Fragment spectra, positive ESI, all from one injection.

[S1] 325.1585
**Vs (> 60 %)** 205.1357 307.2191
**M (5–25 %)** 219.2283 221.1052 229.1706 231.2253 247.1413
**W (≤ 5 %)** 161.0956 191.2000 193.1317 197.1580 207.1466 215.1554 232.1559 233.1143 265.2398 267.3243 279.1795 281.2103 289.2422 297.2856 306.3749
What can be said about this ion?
Ion formula C24H21O+; adduct and structure open. A better scan would help confirm this. Some main peaks are unassigned, so the spectrum may be mixed. It comes off at 954 s.

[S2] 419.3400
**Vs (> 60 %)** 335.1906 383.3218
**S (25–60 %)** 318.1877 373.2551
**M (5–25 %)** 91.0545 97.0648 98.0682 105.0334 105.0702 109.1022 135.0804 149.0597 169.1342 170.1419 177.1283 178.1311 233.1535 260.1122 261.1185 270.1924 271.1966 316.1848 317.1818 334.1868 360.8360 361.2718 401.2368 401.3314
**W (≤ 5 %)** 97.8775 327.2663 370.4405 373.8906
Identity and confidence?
Mass differences fit H2O to 401.3314. Fragments with one fitting formula: 169.1342 C9H17N2O+, 105.0702 C8H9+, 91.0545 C7H7+. It comes off at 955 s.

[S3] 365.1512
**Vs (> 60 %)** 365.1514 [C24H22NaO2+ precursor]
**M (5–25 %)** 105.0335 [C7H5O+] 245.1326 [C19H17+]
**W (≤ 5 %)** 91.0542 [C7H7+] 95.0856 [C7H11+] 105.0697 [C8H9+] 109.1012 [C8H13+] 117.0700 [C9H9+] 121.1007 [C9H13+] 123.1169 [C9H15+] 131.0856 [C10H11+] 133.1015 [C10H13+] 135.0800 [C9H11O+] 135.1171 [C10H15+] 137.1332 145.1012 [C11H13+] 147.1170 [C11H15+] 149.0596 [C9H9O2+] 149.1329 157.1010 [C12H13+] 159.1167 [C12H15+] 161.1324 [C12H17+] 167.0854 [C13H11+] 171.1158 [C13H15+] 173.1324 [C13H17+] 185.1324 [C14H17+] 187.1112 [C13H15O+] 199.1486 211.1478 [C16H19+] 213.1635 239.1797 243.1199 245.0968 [C18H13O+] 247.0732 [C15H12NaO2+] 253.1951 255.2105
Identity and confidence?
Tentative composition C24H22NaO2+. This ion alone may not settle the call. It comes off at 956 s.

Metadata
Sample origin: Homo sapiens
Mass spectrometer: LTQ Orbitrap Velos
Study design: Lipidomics of primary human airway epithelial cells infected with recombinant icMERS-CoV or mock-treated, sampled over a 0 to 48 h time course. The design compares infected with time-matched mock cells to define the host lipid response.
Time: 12 h
Treatment: icMERS-CoV infection
Material: primary human airway epithelial cells
Extract: MPLEx chloroform/methanol, lipid phase
Method: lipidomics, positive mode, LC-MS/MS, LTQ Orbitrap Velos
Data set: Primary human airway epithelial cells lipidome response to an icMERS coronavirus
